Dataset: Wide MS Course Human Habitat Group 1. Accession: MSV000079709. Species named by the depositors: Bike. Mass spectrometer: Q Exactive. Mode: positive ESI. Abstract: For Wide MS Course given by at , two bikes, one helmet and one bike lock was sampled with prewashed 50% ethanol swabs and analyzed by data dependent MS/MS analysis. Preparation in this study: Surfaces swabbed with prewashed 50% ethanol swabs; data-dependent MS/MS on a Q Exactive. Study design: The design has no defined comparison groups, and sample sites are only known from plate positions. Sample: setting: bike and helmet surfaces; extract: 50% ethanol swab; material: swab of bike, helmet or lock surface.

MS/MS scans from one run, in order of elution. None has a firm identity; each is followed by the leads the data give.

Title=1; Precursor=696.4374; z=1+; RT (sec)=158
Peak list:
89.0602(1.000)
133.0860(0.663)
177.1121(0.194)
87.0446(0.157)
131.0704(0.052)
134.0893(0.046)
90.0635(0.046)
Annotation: Fragments: 177.1121 C8H17O4+, 133.0860 C6H13O3+, 89.0602 C4H9O2+. [M+NH4]+ of C30H62O16, probably HO-PEG15-OH, OCCOCCOCCOCCOCCOCCOCCOCCOCCOCCOCCOCCOCCOCCOCCO. Confidence 0.89.
Possible structures for C30H62O16 [M+NH4]+ (probability): HO-PEG15-OH, OCCOCCOCCOCCOCCOCCOCCOCCOCCOCCOCCOCCOCCOCCOCCO: 0.89 | none of these: 0.11

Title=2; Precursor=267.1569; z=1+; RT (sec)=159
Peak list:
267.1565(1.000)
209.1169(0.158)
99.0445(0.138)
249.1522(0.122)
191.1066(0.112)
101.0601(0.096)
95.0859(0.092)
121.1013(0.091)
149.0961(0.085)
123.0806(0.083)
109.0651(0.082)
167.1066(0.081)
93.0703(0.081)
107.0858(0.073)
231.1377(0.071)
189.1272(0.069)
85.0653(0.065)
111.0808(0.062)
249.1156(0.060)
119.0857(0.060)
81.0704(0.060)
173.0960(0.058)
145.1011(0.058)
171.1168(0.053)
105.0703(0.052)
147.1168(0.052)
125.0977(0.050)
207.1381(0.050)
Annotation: Ion C13H24NaO4+, likely [M+Na]+ of C13H24O4; structure open. Another ion of the same compound would help confirm this. Confidence 0.72.

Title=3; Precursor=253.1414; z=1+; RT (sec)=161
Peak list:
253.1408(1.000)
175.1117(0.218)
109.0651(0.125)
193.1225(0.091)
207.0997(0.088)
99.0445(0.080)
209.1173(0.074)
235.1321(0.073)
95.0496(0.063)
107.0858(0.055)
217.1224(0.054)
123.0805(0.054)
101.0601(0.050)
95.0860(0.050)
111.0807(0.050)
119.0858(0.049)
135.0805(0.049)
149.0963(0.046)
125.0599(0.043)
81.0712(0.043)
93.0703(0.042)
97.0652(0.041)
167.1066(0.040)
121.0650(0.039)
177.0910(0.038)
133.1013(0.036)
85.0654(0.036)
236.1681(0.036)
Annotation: Neutral losses: H2O to 235.1321, C2H6O to 207.0997. Best ion formula, uncertain: C12H22NaO4+. This spectrum alone may not be enough to confirm it. Confidence 0.56.

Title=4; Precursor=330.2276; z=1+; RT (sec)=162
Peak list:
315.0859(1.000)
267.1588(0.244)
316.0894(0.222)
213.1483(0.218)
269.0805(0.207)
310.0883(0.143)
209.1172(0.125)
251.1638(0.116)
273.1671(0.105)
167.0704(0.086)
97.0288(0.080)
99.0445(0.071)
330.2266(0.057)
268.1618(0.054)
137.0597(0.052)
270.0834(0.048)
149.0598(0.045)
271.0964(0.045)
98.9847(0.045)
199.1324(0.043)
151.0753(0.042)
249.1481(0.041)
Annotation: Best ion formula, uncertain: C17H32NO5+. A better scan would help confirm this. Some main peaks are unassigned, so the spectrum may be mixed.

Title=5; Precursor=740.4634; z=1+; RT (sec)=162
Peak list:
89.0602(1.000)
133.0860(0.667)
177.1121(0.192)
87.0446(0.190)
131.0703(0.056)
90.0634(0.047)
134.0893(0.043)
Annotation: Fragments: 177.1121 C8H17O4+, 133.0860 C6H13O3+, 89.0602 C4H9O2+. [M+NH4]+ of C32H66O17, probably HO-PEG16-OH, OCCOCCOCCOCCOCCOCCOCCOCCOCCOCCOCCOCCOCCOCCOCCOCCO. Confidence 0.84.
Possible structures for C32H66O17 [M+NH4]+ (probability): HO-PEG16-OH, OCCOCCOCCOCCOCCOCCOCCOCCOCCOCCOCCOCCOCCOCCOCCOCCO: 0.84 | none of these: 0.16

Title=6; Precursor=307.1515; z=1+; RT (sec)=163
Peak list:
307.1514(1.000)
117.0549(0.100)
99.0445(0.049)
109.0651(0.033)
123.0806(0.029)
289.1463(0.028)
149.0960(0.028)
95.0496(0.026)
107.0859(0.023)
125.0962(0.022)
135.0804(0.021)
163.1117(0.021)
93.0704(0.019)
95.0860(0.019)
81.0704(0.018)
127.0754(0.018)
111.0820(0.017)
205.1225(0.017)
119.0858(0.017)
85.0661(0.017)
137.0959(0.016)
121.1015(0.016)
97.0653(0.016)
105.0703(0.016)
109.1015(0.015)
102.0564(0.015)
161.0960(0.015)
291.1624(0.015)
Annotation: Fragments: 149.0960 C10H13O+, 123.0806 C8H11O+, 117.0549 C5H9O3+, 109.0651 C7H9O+, 99.0445 C5H7O2+, 95.0496 C6H7O+. Ion C15H24NaO5+, likely [M+Na]+ of C15H24O5; structure open. Confidence 0.86.

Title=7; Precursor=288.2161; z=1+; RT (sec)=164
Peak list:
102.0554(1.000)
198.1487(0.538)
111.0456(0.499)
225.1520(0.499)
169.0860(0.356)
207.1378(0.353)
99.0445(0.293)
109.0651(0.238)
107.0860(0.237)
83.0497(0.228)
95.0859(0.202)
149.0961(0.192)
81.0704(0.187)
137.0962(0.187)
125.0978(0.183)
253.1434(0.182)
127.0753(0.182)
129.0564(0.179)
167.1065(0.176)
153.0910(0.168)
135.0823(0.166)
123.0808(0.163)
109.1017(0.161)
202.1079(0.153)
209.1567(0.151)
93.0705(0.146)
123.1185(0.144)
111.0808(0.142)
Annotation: Peaks explained: 207.1378 C13H19O2+, 198.1487 C11H20NO2+, 109.0651 C7H9O+, 99.0445 C5H7O2+. Best ion formula, uncertain: C15H30NO4+. Confidence 0.56.

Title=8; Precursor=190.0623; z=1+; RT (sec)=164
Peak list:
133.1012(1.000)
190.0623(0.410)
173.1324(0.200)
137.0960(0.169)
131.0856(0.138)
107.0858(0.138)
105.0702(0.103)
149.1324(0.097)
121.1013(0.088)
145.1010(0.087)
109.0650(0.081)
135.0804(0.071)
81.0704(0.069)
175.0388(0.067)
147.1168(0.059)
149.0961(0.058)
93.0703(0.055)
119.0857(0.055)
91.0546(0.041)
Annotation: Small ions: 109.0650 C7H9O+, 107.0858 C8H11+, 93.0703 C7H9+, 81.0704 C6H9+. Formula: undetermined. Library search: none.

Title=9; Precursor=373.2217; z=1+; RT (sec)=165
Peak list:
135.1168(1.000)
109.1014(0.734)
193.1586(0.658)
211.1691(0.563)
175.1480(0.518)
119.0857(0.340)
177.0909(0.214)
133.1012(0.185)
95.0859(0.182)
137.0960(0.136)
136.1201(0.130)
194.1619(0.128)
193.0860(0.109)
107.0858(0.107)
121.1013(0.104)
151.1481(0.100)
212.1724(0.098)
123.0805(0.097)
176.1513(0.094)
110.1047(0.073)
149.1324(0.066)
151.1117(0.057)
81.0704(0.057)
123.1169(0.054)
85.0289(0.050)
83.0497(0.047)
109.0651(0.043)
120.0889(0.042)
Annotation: Neutral losses: C6H10O5 to 211.1691, C6H12O6 to 193.1586. Assigned ions: 135.1168 C10H15+, 109.1014 C8H13+. Ion C19H33O7+, likely [M+H]+ of C19H32O7; structure open. Class: Fatty Acyls. Confidence 0.98.
Possible structures for C19H32O7 [M+H]+ (probability): CC1=CC(=O)CC(C)(C)C1CCC(C)OC1OC(CO)C(O)C(O)C1O: 0.12 | none of these: 0.88

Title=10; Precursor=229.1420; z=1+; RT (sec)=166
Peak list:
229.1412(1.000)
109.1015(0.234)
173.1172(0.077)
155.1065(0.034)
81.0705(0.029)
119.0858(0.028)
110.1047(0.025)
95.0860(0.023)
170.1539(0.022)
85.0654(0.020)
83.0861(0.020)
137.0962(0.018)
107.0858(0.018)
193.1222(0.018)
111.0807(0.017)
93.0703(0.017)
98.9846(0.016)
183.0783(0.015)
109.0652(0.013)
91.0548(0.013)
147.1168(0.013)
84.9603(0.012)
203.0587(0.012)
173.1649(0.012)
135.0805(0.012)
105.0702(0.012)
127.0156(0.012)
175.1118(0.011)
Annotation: Small ions: 173.1172 C9H17O3+, 155.1065 C9H15O2+, 137.0962 C9H13O+, 109.1015 C8H13+, 95.0860 C7H11+. Formula: undetermined. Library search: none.

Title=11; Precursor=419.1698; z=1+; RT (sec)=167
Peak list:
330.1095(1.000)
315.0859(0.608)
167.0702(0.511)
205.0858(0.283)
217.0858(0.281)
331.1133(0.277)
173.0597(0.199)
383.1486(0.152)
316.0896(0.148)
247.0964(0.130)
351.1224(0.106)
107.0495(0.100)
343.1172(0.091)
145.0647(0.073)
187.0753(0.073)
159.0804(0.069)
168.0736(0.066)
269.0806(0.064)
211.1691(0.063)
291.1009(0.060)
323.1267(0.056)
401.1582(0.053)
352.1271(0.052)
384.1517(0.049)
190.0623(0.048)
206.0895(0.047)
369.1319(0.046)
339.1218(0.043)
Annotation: Neutral losses: 2 H2O to 383.1486. Peaks explained: 383.1486 C22H23O6+, 315.0859 C17H15O6+, 217.0858 C13H13O3+, 205.0858 C12H13O3+, 173.0597 C11H9O2+, 167.0702 C9H11O3+. [M+H]+ of C22H26O8; probably syringaresinol, COc1cc(C2OCC3C(c4cc(OC)c(O)c(OC)c4)OCC23)cc(OC)c1O or a near isomer. Confidence 0.80.
Possible structures for C22H26O8 [M+H]+ (probability): syringaresinol, COc1cc(C2OCC3C(c4cc(OC)c(O)c(OC)c4)OCC23)cc(OC)c1O: 0.47 | none of these: 0.53

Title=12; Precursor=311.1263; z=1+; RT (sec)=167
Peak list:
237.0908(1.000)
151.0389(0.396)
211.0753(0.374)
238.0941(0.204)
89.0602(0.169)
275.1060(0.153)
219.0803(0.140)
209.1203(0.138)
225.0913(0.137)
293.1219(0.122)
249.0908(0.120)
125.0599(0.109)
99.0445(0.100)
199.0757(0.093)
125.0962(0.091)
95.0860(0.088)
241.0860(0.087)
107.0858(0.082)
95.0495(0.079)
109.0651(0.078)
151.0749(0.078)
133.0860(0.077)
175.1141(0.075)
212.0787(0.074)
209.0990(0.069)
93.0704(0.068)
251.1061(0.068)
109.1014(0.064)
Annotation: Neutral losses: 2 H2O to 275.1060. Small ions: 125.0962 C8H13O+, 125.0599 C7H9O2+, 99.0445 C5H7O2+, 95.0860 C7H11+, 89.0602 C4H9O2+. Often a marker: 89.0602 (polyethylene glycol unit); isomers are possible. Formula: undetermined. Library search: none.

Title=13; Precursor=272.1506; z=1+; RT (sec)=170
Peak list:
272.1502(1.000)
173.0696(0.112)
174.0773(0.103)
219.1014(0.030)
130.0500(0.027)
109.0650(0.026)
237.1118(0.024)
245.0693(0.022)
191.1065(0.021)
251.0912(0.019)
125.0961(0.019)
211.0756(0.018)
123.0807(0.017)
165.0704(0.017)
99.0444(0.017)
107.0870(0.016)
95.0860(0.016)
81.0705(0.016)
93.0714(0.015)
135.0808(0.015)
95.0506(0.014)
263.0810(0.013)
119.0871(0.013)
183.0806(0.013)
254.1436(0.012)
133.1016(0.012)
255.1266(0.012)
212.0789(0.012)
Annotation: Fragment formulas: 174.0773 C8H8N5+, 125.0961 C8H13O+, 109.0650 C7H9O+. Tentatively 1,N6-4-Oxo-(2E)-nonenal-adenine, CCCCCC(=O)Cc1cnc2c3[nH]cnc3ncn12 (C14H17N5O, [M+H]+). Confidence 0.68.
Possible structures for C14H17N5O [M+H]+ (probability): 1,N6-4-Oxo-(2E)-nonenal-adenine, CCCCCC(=O)Cc1cnc2c3[nH]cnc3ncn12: 0.68 | none of these: 0.32

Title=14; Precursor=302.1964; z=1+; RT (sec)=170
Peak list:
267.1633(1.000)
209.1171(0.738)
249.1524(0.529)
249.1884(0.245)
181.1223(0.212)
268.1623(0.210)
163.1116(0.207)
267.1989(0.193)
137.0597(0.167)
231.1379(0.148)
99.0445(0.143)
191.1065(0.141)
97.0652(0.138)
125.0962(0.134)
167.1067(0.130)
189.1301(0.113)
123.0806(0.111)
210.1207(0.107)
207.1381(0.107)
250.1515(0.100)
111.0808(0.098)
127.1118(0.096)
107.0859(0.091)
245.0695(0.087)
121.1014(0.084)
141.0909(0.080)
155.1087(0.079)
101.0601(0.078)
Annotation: Main product ions: 209.1171 C12H17O3+, 181.1223 C11H17O2+, 163.1116 C11H15O+, 137.0597 C8H9O2+. Ion C15H28NO5+, likely [M+NH4]+ of C15H24O5; structure open.

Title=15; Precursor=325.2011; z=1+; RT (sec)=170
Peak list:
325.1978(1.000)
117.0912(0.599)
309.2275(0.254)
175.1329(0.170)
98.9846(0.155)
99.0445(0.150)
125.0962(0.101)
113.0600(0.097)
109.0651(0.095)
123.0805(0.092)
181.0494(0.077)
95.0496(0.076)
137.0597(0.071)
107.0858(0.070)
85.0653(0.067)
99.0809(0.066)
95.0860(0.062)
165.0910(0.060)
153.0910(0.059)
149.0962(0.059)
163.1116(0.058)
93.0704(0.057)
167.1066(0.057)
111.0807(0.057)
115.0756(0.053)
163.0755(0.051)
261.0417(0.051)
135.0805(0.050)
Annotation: Small ions: 125.0962 C8H13O+, 117.0912 C6H13O2+, 113.0600 C6H9O2+, 109.0651 C7H9O+, 99.0445 C5H7O2+. Formula: undetermined. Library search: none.

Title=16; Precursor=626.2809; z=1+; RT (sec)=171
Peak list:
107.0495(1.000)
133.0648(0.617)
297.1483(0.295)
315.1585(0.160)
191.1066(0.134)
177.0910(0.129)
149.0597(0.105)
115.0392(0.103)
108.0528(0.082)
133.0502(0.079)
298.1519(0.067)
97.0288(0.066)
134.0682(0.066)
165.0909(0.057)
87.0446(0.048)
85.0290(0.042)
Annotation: Fragments: 315.1585 C19H23O4+, 297.1483 C19H21O3+, 133.0648 C9H9O+, 107.0495 C7H7O+. Tentatively O=C(CCc1ccc(O)cc1)CC(CCc1ccc(O)cc1)OC1OCC(O)C(OC2OC(CO)C(O)C(O)C2O)C1O or a related isomer (C30H40O13, [M+NH4]+). Class: Diarylheptanoids. Confidence 0.53.
Possible structures for C30H40O13 [M+NH4]+ (probability): O=C(CCc1ccc(O)cc1)CC(CCc1ccc(O)cc1)OC1OC(CO)C(O)C(O)C1OC1OCC(O)(CO)C1O: 0.05 | O=C(CCc1ccc(O)cc1)CC(CCc1ccc(O)cc1)OC1OC(COC2OC(CO)C(O)C2O)C(O)C(O)C1O: 0.04 | O=C(CCc1ccc(O)cc1)CC(CCc1ccc(O)cc1)OC1OC(COC2OCC(O)(CO)C2O)C(O)C(O)C1O: 0.04 | O=C(CCc1ccc(O)cc1)CC(CCc1ccc(O)cc1)OC1OCC(O)C(OC2OC(CO)C(O)C(O)C2O)C1O: 0.03 | none of these: 0.84

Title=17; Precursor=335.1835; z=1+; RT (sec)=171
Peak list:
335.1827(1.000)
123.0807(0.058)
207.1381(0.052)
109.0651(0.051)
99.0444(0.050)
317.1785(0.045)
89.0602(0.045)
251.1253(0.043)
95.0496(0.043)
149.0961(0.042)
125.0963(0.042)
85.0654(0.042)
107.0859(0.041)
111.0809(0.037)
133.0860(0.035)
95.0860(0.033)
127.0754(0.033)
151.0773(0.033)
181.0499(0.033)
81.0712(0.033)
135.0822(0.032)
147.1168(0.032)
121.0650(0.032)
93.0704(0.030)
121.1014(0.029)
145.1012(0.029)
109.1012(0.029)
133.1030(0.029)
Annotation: Best ion formula, uncertain: C17H28NaO5+. This spectrum alone may not be enough to confirm it. Confidence 0.66.

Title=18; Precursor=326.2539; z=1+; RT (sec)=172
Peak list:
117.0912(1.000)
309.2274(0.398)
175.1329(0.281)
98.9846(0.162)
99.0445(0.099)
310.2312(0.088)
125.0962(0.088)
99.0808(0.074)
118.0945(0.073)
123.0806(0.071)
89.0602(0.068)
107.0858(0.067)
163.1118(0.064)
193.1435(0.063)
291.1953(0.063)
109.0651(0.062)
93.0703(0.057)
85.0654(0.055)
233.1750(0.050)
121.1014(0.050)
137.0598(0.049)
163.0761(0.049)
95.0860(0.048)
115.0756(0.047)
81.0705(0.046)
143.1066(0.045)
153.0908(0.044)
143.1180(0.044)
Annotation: Neutral losses: NH3 to 309.2274. Peaks explained: 309.2274 C15H33O6+, 117.0912 C6H13O2+. Ion C15H36NO6+, likely [M+NH4]+ of C15H32O6; structure open. Confidence 0.82.
Possible structures for C15H32O6 [M+NH4]+ (probability): OCCCOCCCOCCCOCCCOCCCO: 0.24 | PPG (5), CC(O)COC(C)COC(C)COC(C)COC(C)CO: 0.07 | none of these: 0.69

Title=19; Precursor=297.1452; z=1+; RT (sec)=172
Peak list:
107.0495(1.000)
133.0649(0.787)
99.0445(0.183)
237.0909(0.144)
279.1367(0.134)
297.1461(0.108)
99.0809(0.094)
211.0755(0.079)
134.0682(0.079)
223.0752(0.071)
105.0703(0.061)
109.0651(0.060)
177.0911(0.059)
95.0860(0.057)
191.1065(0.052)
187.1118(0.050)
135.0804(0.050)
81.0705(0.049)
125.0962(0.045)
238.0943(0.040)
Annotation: Tentative formulas, best first: C14H21N2O5+, score 0.52; C12H26O6P+, score 0.44. Top candidate: [M+H]+ of C14H20N2O5. Under C14H21N2O5+: fragments: 133.0649 C9H9O+, 107.0495 C7H7O+, 99.0445 C5H7O2+. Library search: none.
